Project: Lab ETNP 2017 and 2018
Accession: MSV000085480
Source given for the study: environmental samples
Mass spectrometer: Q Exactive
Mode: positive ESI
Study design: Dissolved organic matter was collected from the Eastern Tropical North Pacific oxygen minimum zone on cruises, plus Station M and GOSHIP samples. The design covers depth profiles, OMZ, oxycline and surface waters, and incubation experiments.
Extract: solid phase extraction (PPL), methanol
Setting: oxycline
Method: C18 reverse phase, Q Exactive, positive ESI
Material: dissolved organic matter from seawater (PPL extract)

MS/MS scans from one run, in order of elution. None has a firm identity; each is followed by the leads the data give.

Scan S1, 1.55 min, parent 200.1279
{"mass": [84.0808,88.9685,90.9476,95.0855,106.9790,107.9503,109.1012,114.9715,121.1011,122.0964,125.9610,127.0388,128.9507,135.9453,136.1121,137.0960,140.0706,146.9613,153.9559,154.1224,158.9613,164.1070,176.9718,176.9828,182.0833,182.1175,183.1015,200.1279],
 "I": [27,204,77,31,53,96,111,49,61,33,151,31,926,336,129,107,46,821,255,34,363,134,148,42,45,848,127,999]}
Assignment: Ion formula C10H18NO3+; adduct and structure open. Much of the strong signal is not assigned to this ion.

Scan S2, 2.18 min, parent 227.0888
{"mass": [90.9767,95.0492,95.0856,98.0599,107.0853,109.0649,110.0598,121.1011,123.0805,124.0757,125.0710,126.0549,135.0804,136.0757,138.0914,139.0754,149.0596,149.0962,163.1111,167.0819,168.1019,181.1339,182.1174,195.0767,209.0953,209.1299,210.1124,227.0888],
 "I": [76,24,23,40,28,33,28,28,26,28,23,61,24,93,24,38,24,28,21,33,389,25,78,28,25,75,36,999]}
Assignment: Small ions: 167.0819 C8H11N2O2+, 136.0757 C8H10NO+, 125.0710 C6H9N2O+, 124.0757 C7H10NO+, 110.0598 C6H8NO+, 98.0599 C5H8NO+, 95.0856 C7H11+.

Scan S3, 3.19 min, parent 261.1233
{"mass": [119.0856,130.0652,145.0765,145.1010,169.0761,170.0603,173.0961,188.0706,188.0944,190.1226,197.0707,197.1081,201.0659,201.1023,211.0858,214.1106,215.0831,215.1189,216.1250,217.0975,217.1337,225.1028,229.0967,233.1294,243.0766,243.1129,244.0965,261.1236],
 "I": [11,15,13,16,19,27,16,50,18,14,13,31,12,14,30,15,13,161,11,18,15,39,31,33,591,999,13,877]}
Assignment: Ion C14H17N2O3+, likely [M+H]+ of C14H16N2O3; structure open. (p = 0.79).
Peak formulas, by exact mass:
- 261.1236 C14H17N2O3+ (precursor)
- 243.1129 C14H15N2O2+ (H2O lost)
- 215.1189 C13H15N2O+ (CH2O2 lost)
- 188.0706 C11H10NO2+ (C3H7NO lost)

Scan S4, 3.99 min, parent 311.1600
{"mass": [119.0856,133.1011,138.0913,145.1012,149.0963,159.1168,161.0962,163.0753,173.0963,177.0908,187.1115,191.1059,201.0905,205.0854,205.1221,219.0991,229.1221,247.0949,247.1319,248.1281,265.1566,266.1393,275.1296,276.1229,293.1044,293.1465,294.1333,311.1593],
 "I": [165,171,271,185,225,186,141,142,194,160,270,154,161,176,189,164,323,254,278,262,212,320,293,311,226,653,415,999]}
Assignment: Ion formula C15H23N2O5+; adduct and structure open. (p = 0.99).
Peak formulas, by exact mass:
- 311.1593 C15H23N2O5+ (precursor)
- 294.1333 C15H20NO5+ (NH3 lost)
- 276.1229 C15H18NO4+ (H2O + NH3 lost)
- 266.1393 C14H20NO4+ (CH3NO lost)
- 248.1281 C14H18NO3+ (CH5NO2 lost)
- 205.1221 C13H17O2+ (C2H6N2O3 lost)
- 205.0854 C12H13O3+ (C3H10N2O2 lost)
- 201.0905 C13H13O2+ (C2H10N2O3 lost)
- 191.1059 C12H15O2+ (C3H8N2O3 lost)
- 187.1115 C13H15O+ (C2H8N2O4 lost)
- 177.0908 C11H13O2+ (C4H10N2O3 lost)
- 173.0963 C12H13O+ (C3H10N2O4 lost)
- 163.0753 C10H11O2+ (C5H12N2O3 lost)
- 161.0962 C11H13O+ (C4H10N2O4 lost)
- 159.1168 C12H15+ (C3H8N2O5 lost)
- 149.0963 C10H13O+ (C5H10N2O4 lost)
- 145.1012 C11H13+ (C4H10N2O5 lost)
- 138.0913 C8H12NO+ (C7H11NO4 lost)
- 133.1011 C10H13+ (C5H10N2O5 lost)
- 119.0856 C9H11+ (C6H12N2O5 lost)

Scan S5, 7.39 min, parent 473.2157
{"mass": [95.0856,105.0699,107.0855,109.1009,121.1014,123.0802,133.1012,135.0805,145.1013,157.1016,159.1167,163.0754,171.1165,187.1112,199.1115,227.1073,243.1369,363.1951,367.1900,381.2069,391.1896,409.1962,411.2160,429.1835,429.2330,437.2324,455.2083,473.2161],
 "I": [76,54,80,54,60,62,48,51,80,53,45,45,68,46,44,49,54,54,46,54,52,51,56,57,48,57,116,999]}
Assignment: Ion formula probably C26H33O8+. Another ion of the same compound would help confirm this. (p = 0.68).
Peak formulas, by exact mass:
- 473.2161 C26H33O8+ (precursor)
- 455.2083 C26H31O7+ (H2O lost)
- 411.2160 C25H31O5+ (CH2O3 lost)
- 391.1896 C25H27O4+ (CH6O4 lost)
- 381.2069 C24H29O4+ (C2H4O4 lost)
- 367.1900 C23H27O4+ (C3H6O4 lost)
- 363.1951 C24H27O3+ (C2H6O5 lost)
- 243.1369 C16H19O2+
- 227.1073 C15H15O2+
- 199.1115 C14H15O+
- 187.1112 C13H15O+
- 171.1165 C13H15+
- 163.0754 C10H11O2+
- 159.1167 C12H15+
- 157.1016 C12H13+
- 145.1013 C11H13+
- 135.0805 C9H11O+
- 133.1012 C10H13+
- 123.0802 C8H11O+
- 121.1014 C9H13+
- 109.1009 C8H13+
- 107.0855 C8H11+
- 105.0699 C8H9+
- 95.0856 C7H11+

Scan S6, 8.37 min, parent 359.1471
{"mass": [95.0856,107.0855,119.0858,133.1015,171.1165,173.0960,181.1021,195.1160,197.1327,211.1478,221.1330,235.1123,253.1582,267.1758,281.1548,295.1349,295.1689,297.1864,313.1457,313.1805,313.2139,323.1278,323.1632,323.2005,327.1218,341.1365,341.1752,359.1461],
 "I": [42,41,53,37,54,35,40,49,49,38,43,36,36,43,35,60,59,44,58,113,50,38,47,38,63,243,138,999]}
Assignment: Neutral losses: H2O to 341.1365, CH4O to 327.1218. Small ions: 171.1165 C13H15+, 133.1015 C10H13+, 119.0858 C9H11+, 107.0855 C8H11+, 95.0856 C7H11+.

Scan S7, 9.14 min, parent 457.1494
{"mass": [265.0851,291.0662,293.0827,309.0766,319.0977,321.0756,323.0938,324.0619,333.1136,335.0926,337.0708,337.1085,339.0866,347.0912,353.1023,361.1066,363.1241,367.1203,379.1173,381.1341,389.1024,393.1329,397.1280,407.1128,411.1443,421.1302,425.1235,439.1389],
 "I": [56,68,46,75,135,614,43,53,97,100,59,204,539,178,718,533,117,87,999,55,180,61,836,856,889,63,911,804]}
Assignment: Ion C24H25O9+, likely [M+H]+ of C24H24O9; structure open. (p = 0.83).
Peak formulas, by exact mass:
- 439.1389 C24H23O8+ (H2O lost)
- 425.1235 C23H21O8+ (CH4O lost)
- 411.1443 C23H23O7+ (CH2O2 lost)
- 407.1128 C23H19O7+ (CH6O2 lost)
- 397.1280 C22H21O7+ (C2H4O2 lost)
- 393.1329 C23H21O6+ (CH2O2 + H2O lost)
- 389.1024 C23H17O6+ (CH8O3 lost)
- 381.1341 C22H21O6+ (C2H4O3 lost)
- 379.1173 C22H19O6+ (C2H6O3 lost)
- 363.1241 C22H19O5+ (C2H6O4 lost)
- 361.1066 C22H17O5+ (C2H8O4 lost)
- 353.1023 C20H17O6+ (C4H8O3 lost)
- 347.0912 C21H15O5+ (C3H10O4 lost)
- 339.0866 C19H15O6+ (C5H10O3 lost)
- 337.1085 C20H17O5+ (C4H8O4 lost)
- 337.0708 C19H13O6+ (C5H12O3 lost)
- 335.0926 C20H15O5+ (C4H10O4 lost)
- 321.0756 C19H13O5+ (C5H12O4 lost)
- 319.0977 C20H15O4+ (C4H10O5 lost)
- 309.0766 C18H13O5+ (C6H12O4 lost)
- 291.0662 C18H11O4+ (C6H14O5 lost)
- 265.0851 C17H13O3+ (C7H12O6 lost)

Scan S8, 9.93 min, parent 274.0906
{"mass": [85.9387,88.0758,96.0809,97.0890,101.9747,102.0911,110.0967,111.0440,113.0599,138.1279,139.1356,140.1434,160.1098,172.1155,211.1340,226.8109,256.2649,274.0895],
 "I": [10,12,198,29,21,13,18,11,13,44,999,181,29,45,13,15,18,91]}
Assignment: Small ions: 96.0809 C6H10N+.
